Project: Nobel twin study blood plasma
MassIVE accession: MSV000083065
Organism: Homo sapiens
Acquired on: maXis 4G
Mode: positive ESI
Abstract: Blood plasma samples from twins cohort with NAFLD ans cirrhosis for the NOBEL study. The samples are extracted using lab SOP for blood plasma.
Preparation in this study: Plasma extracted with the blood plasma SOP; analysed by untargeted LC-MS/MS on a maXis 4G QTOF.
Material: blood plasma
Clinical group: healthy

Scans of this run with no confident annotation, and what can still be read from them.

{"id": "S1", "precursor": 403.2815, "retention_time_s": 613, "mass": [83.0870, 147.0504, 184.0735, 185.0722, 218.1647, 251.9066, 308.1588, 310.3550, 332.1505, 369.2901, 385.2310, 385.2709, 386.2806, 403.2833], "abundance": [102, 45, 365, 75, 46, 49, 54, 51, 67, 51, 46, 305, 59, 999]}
Neutral losses: H2O to 385.2709. Formula: undetermined. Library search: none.

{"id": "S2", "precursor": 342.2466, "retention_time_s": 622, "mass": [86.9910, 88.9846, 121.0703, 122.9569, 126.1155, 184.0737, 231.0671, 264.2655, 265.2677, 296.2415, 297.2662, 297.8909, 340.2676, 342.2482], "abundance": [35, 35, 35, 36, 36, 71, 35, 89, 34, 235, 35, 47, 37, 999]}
Neutral losses: CH2O2 to 296.2415. Formula: undetermined. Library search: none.

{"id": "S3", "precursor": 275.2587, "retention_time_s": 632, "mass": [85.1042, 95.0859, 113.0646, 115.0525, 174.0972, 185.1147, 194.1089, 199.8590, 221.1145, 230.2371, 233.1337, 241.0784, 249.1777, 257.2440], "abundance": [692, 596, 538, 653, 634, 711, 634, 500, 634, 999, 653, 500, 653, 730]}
Tentative composition C16H35O3+. A better scan would help confirm this. Much of the strong signal is not assigned to this ion.
